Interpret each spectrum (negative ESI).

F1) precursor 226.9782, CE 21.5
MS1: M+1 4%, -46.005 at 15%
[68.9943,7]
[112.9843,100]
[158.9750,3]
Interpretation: Likely inorganic or metal-containing ion. This scan alone may not settle the call. It comes off at 21.1 min.

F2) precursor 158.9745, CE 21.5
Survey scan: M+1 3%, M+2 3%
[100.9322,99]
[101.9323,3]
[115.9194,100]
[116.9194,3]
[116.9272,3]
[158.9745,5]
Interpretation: Likely inorganic or metal-containing ion. It comes off at 21.1 min.

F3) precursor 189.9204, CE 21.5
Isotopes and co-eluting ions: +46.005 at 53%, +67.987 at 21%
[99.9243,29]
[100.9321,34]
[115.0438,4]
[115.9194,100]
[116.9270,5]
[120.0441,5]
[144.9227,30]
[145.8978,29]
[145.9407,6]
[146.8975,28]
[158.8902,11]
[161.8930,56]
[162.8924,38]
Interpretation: Likely inorganic or metal-containing ion. It comes off at 21.1 min.

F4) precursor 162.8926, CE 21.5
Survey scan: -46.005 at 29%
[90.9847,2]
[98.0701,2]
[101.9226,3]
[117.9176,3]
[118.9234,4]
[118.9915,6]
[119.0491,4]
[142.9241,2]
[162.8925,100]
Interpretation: Likely inorganic or metal-containing ion. This scan alone may not settle the call. It comes off at 21.1 min.

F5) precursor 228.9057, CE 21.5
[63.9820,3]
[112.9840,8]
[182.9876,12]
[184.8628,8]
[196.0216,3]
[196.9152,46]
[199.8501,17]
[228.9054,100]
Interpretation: Likely inorganic or metal-containing ion. It comes off at 21.0 min.

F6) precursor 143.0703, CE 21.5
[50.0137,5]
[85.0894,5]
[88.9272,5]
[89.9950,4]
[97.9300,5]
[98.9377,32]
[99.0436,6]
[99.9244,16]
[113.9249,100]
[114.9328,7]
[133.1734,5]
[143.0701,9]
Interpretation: Likely inorganic or metal-containing ion. The spectrum may be mixed. It comes off at 21.0 min.

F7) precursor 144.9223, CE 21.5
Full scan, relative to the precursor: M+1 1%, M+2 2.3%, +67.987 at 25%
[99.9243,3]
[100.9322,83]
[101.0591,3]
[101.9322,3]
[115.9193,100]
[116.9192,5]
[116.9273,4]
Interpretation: Likely inorganic or metal-containing ion. It comes off at 21.1 min.

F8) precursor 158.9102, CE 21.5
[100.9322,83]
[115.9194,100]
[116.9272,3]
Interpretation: Likely inorganic or metal-containing ion. The spectrum may be mixed. It comes off at 21.1 min.

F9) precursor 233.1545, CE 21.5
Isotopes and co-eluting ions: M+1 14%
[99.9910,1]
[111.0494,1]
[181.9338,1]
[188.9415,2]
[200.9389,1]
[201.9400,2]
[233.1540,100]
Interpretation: Likely inorganic or metal-containing ion. This scan alone may not settle the call. It comes off at 21.1 min.

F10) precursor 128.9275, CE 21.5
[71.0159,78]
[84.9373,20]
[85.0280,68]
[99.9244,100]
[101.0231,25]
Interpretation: Likely inorganic or metal-containing ion. This scan alone may not settle the call. The spectrum may be mixed. It comes off at 21.0 min.

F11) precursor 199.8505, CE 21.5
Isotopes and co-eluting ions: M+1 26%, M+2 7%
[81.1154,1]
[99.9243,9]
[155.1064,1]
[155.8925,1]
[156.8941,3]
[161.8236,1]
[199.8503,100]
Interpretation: Likely inorganic or metal-containing ion. It comes off at 21.1 min.

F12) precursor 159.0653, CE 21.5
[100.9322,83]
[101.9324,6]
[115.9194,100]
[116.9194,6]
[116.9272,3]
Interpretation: Likely inorganic or metal-containing ion. The spectrum may be mixed. It comes off at 21.0 min.

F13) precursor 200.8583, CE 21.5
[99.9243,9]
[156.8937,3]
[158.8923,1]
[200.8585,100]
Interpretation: Likely inorganic or metal-containing ion. It comes off at 21.0 min.

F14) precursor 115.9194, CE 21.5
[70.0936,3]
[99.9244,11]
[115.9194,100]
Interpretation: Likely inorganic or metal-containing ion. This scan alone may not settle the call. It comes off at 21.1 min.

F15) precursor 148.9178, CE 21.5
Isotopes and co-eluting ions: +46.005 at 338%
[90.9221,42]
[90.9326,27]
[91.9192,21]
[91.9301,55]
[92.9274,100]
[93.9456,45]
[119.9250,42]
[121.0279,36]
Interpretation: Likely inorganic or metal-containing ion. It comes off at 21.0 min.

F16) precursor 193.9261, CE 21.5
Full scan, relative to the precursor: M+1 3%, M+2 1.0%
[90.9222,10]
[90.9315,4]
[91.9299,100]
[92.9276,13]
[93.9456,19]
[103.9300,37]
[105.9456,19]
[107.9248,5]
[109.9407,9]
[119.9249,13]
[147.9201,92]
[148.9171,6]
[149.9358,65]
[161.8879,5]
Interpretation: Likely inorganic or metal-containing ion. It comes off at 21.1 min.

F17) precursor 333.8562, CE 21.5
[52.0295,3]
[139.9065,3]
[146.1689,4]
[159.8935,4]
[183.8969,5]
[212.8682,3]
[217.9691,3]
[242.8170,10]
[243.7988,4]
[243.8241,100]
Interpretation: Likely inorganic or metal-containing ion. This scan alone may not settle the call. It comes off at 21.1 min.

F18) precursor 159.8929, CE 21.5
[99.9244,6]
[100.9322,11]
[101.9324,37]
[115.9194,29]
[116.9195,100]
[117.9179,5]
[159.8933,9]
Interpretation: Likely inorganic or metal-containing ion. The spectrum may be mixed. It comes off at 21.0 min.

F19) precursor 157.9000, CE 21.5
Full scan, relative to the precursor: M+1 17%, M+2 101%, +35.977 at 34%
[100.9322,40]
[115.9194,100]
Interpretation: Likely inorganic or metal-containing ion. It comes off at 21.1 min.

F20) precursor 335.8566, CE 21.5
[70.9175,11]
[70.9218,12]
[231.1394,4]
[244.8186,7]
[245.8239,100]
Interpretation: Likely inorganic or metal-containing ion. This scan alone may not settle the call. It comes off at 21.1 min.

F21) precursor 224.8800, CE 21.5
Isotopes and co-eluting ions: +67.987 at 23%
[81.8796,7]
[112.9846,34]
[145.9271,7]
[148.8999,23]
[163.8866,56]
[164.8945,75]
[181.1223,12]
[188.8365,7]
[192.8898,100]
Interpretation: Likely inorganic or metal-containing ion. It comes off at 21.0 min.

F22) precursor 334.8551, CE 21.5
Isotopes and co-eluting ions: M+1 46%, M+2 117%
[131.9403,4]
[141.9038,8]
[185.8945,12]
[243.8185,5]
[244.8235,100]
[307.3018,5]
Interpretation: Likely inorganic or metal-containing ion. It comes off at 21.0 min.

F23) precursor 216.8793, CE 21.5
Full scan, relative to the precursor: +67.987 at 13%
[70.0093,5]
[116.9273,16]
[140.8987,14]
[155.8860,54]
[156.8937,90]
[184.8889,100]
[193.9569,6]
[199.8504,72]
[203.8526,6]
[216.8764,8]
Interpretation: Likely inorganic or metal-containing ion. It comes off at 21.0 min.

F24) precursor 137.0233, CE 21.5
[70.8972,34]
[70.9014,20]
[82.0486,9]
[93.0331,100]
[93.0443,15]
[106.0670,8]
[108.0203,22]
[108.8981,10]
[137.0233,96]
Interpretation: Likely inorganic or metal-containing ion. This scan alone may not settle the call. The spectrum may be mixed. It comes off at 21.0 min.

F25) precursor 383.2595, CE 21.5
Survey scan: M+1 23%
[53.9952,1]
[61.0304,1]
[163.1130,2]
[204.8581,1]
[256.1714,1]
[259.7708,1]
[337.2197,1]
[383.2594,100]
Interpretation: The ion is C25H35O3-. This scan alone may not settle the call. It comes off at 21.0 min.

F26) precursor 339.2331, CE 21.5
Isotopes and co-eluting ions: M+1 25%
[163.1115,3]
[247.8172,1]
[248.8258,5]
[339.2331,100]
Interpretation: The ion is C23H31O2-. It comes off at 21.1 min.

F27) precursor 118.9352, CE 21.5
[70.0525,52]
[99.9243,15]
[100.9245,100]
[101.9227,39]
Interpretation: Likely inorganic or metal-containing ion. The spectrum may be mixed. It comes off at 21.1 min.

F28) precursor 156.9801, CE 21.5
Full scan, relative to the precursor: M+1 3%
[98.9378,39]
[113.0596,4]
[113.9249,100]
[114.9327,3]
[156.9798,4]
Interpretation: Likely inorganic or metal-containing ion. It comes off at 21.0 min.

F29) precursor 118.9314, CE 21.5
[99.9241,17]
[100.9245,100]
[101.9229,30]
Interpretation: Likely inorganic or metal-containing ion. The spectrum may be mixed. It comes off at 21.1 min.

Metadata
Sample origin: Solanum lycopersicum
Mass spectrometer: Thermo Q Exactive Plus Orbitrap
Preparation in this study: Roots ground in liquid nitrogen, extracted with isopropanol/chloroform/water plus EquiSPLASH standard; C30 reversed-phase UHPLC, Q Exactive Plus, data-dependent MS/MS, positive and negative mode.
Material: roots
Strain: Moneymaker
Treatment: control (no waterlogging)
Method: C30 reversed phase, negative mode
Extract: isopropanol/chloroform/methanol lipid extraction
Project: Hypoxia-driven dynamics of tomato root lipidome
